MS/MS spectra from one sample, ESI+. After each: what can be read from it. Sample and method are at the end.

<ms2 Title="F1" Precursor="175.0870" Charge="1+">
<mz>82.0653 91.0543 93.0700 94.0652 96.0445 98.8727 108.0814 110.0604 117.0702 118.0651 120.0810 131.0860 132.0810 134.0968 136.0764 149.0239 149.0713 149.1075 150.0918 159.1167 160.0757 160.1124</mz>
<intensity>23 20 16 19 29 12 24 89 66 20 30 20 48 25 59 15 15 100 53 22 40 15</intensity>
<ion>"C5H8N+" "C7H7+" "C7H9+" "C6H8N+" "C5H6NO+" "" "C7H10N+" "C6H8NO+" "C9H9+" "C8H8N+" "C8H10N+" "" "C9H10N+" "" "C8H10NO+" "" "C8H9N2O+" "" "" "" "" ""</ion>
</ms2>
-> Best ion formula, uncertain: C10H11N2O+. Elutes at 166 s.

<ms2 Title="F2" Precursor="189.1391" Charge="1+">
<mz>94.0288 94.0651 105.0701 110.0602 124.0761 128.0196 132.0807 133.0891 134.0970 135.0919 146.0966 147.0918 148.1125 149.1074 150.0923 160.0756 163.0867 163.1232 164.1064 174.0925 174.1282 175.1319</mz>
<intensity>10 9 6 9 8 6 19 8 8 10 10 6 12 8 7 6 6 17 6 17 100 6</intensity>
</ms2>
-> Best ion formula, uncertain: C12H17N2+. Elutes at 166 s.

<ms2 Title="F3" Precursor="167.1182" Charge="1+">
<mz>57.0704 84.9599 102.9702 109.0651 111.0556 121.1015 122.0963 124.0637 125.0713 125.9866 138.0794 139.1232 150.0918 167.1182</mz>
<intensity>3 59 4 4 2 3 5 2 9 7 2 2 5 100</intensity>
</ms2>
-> The ion is C9H15N2O+. Elutes at 168 s.

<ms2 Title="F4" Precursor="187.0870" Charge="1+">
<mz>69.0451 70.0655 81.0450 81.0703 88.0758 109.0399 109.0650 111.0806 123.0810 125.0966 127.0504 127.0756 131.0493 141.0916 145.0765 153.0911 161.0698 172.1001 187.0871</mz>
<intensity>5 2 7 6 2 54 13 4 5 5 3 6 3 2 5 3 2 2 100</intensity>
<ion>"C3H5N2+" "" "C4H5N2+" "" "" "C5H5N2O+" "C7H9O+" "" "" "" "" "" "C9H7O+" "" "C9H9N2+" "" "" "" "precursor"</ion>
</ms2>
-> Likely formula C11H10N2O ([M+H]+, ion C11H11N2O+). Elutes at 169 s.

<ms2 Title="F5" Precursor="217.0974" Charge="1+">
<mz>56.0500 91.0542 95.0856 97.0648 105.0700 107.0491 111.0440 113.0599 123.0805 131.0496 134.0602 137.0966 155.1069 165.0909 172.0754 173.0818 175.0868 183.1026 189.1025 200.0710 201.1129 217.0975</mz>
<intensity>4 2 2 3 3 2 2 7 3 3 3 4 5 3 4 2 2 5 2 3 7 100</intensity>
<ion>"C3H6N+" "C7H7+" "" "C6H9O+" "C8H9+" "C7H7O+" "C6H7O2+" "C6H9O2+" "C8H11O+" "C9H7O+" "C8H8NO+" "" "" "" "C11H10NO+" "" "C10H11N2O+" "" "C11H13N2O+" "C12H10NO2+" "" "precursor"</ion>
</ms2>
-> Likely formula C12H12N2O2 ([M+H]+, ion C12H13N2O2+). Elutes at 169 s.

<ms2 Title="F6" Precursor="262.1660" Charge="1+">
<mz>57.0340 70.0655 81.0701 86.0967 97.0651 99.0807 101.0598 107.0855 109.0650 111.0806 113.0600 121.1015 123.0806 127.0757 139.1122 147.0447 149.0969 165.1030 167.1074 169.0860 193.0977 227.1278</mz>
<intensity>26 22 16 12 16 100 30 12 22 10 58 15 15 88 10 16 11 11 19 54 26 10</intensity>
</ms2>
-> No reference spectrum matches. Tentative formulas, best first: C12H24NO5+ (score 0.29, explains 88%). Low-mass fragments fit 165.1030 C9H13N2O+, 139.1122 C9H15O+, 127.0757 C7H11O2+, 113.0600 C6H9O2+, 111.0806 C7H11O+, 101.0598 C5H9O2+, 99.0807 C6H11O+, 97.0651 C6H9O+, 86.0967 C5H12N+, 81.0701 C6H9+, 70.0655 C4H8N+, 57.0340 C3H5O+. Possible markers: 70.0655 (proline immonium). Elutes at 172 s.

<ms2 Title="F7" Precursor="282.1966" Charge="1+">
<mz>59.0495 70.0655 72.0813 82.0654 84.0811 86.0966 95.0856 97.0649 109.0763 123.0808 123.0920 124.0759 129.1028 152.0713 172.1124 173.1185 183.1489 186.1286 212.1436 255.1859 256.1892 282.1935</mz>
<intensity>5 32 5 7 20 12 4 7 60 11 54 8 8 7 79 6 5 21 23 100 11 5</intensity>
<ion>"" "C4H8N+" "C4H10N+" "C5H8N+" "C5H10N+" "C5H12N+" "C7H11+" "" "C6H9N2+" "" "C7H11N2+" "" "" "" "C12H14N+" "" "" "C13H16N+" "C15H18N+" "C17H23N2+" "" ""</ion>
</ms2>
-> Best ion formula, uncertain: C18H24N3+. Elutes at 172 s.

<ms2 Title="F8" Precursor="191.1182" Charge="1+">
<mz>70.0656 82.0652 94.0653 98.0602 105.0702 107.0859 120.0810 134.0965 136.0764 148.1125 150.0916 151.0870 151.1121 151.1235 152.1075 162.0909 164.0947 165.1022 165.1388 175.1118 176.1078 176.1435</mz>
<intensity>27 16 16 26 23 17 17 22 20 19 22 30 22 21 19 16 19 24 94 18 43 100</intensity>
<ion>"C4H8N+" "C5H8N+" "C6H8N+" "C5H8NO+" "C8H9+" "C8H11+" "C8H10N+" "C9H12N+" "C8H10NO+" "C10H14N+" "C9H12NO+" "C8H11N2O+" "C10H15O+" "" "C9H14NO+" "C10H12NO+" "C9H12N2O+•" "C9H13N2O+" "" "" "" ""</ion>
</ms2>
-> Best ion formula, uncertain: C11H15N2O+. Elutes at 173 s.

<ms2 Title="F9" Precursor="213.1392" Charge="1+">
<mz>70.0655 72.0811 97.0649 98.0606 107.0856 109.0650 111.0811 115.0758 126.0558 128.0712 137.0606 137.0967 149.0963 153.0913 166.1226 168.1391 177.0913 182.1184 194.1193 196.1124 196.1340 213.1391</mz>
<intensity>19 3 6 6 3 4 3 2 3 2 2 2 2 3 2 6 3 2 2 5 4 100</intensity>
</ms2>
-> Best ion formula, uncertain: C14H17N2+. A better scan would help confirm this. Elutes at 173 s.

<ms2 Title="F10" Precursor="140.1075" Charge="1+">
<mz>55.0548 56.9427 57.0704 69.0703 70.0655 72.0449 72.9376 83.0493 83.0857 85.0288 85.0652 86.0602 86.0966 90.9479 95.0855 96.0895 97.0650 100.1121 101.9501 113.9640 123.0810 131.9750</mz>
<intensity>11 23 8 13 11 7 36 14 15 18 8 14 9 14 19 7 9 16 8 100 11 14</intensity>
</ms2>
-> Best ion formula, uncertain: C8H14NO+. Much of the strong signal is not assigned to this ion. Elutes at 174 s.

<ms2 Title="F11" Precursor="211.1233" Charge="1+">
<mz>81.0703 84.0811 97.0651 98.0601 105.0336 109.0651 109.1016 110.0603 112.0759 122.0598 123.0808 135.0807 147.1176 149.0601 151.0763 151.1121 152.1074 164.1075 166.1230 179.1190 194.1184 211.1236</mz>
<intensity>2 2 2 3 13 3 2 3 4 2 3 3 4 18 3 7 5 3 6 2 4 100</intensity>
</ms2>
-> Best ion formula, uncertain: C14H15N2+. The call may need more than this one scan. Elutes at 175 s.

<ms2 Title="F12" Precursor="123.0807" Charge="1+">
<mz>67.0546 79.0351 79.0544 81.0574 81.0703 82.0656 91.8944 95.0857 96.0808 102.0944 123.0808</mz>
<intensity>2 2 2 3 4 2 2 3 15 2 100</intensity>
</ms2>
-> Likely formula C8H10O ([M+H]+, ion C8H11O+). Elutes at 176 s.

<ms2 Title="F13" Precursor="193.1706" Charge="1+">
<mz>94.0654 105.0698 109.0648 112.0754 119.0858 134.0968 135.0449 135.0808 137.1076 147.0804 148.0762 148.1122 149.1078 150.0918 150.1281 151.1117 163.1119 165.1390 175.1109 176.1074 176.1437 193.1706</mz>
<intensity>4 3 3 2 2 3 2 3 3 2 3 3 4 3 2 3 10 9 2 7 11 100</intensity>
<ion>"C6H8N+" "C8H9+" "" "" "C9H11+" "C9H12N+" "" "" "C8H13N2+" "" "" "C10H14N+" "C9H13N2+" "" "C10H16N+" "" "" "C10H17N2+" "" "" "C12H18N+" "precursor"</ion>
</ms2>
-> Best ion formula, uncertain: C12H21N2+. Elutes at 176 s.

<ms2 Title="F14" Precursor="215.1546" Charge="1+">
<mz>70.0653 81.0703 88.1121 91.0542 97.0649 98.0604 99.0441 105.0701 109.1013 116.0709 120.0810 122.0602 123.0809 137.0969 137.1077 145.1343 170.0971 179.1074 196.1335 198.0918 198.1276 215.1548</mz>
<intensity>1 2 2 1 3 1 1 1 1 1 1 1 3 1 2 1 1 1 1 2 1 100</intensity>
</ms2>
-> Best ion formula, uncertain: C14H19N2+. Elutes at 177 s.

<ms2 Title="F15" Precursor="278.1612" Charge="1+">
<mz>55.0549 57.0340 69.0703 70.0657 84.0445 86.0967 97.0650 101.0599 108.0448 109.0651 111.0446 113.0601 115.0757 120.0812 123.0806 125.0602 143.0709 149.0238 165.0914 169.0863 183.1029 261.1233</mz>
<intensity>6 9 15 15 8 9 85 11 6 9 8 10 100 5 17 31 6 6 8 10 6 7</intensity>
<ion>"C4H7+" "C3H5O+" "C5H9+" "" "" "" "C6H9O+" "C5H9O2+" "" "C7H9O+" "C6H7O2+" "C6H9O2+" "C6H11O2+" "" "C8H11O+" "C7H9O2+" "C7H11O3+" "C8H5O3+" "C10H13O2+" "C9H13O3+" "C10H15O3+" ""</ion>
</ms2>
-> Likely formula C12H20O6 ([M+NH4]+, ion C12H24NO6+). Elutes at 177 s.

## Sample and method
Species: Homo sapiens
MS platform: Q Exactive
Sample: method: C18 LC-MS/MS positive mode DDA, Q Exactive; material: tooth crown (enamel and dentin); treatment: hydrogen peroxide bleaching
Title: phase 3 300 human teeth samples
Tags: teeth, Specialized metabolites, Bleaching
